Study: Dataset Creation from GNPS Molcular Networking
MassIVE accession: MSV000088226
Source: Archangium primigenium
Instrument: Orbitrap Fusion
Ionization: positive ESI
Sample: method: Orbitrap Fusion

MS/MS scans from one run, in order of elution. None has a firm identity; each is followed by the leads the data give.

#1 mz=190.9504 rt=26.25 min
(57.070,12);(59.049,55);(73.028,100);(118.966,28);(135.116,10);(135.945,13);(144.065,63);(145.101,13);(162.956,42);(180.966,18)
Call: Precursor loses CO to 162.956. No formula scored well. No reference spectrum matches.

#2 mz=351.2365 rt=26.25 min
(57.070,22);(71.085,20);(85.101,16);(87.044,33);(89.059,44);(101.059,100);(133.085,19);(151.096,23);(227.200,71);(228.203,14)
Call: C17H35O7+; most likely C17H34O7 as [M+H]+. No structure assigned.
Peak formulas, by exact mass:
227.200: C14H27O2+
151.096: C6H15O4+
101.059: C5H9O2+
89.059: C4H9O2+
87.044: C4H7O2+
85.101: C6H13+
71.085: C5H11+
57.070: C4H9+

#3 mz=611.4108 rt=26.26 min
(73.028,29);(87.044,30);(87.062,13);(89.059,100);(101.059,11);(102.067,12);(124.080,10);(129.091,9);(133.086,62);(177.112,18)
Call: Low-mass fragments fit 129.091 C7H13O2+, 101.059 C5H9O2+, 89.059 C4H9O2+, 87.044 C4H7O2+, 73.028 C3H5O2+. Often a marker: 89.059 (polyethylene glycol unit); isomers are possible. Formula candidates: C32H60NaO9+ 0.15. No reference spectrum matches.

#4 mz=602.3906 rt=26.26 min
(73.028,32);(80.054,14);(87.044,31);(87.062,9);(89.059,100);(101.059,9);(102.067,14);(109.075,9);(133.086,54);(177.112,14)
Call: Low-mass fragments fit 101.059 C5H9O2+, 89.059 C4H9O2+, 87.044 C4H7O2+, 73.028 C3H5O2+. Often a marker: 89.059 (polyethylene glycol unit); isomers are possible. No formula scored well. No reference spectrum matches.

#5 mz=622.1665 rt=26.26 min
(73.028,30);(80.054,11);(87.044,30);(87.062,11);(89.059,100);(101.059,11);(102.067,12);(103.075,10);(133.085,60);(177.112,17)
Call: Low-mass fragments fit 103.075 C5H11O2+, 101.059 C5H9O2+, 89.059 C4H9O2+, 87.044 C4H7O2+, 73.028 C3H5O2+. Often a marker: 89.059 (polyethylene glycol unit); isomers are possible. No formula scored well. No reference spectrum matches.

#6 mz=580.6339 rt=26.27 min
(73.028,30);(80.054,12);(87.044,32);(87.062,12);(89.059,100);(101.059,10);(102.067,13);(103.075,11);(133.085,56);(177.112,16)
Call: Low-mass fragments fit 103.075 C5H11O2+, 101.059 C5H9O2+, 89.059 C4H9O2+, 87.044 C4H7O2+, 73.028 C3H5O2+. Often a marker: 89.059 (polyethylene glycol unit); isomers are possible. No formula scored well. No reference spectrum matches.

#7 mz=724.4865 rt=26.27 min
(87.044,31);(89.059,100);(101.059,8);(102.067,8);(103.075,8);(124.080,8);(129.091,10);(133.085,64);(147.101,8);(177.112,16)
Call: Low-mass fragments fit 147.101 C7H15O3+, 129.091 C7H13O2+, 103.075 C5H11O2+, 101.059 C5H9O2+, 89.059 C4H9O2+, 87.044 C4H7O2+. Often a marker: 89.059 (polyethylene glycol unit); isomers are possible. Formula candidates: C38H72NNaO8P+ 0.25; C40H71NO8P+ 0.17. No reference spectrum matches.

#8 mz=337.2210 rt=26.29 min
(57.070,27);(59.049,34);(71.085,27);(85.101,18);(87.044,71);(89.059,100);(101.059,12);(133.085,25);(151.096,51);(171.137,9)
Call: C16H33O7+; most likely C16H32O7 as [M+H]+. No structure assigned.
Peak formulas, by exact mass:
171.137: C10H19O2+
151.096: C6H15O4+
101.059: C5H9O2+
89.059: C4H9O2+
87.044: C4H7O2+
85.101: C6H13+
71.085: C5H11+
59.049: C3H7O+
57.070: C4H9+
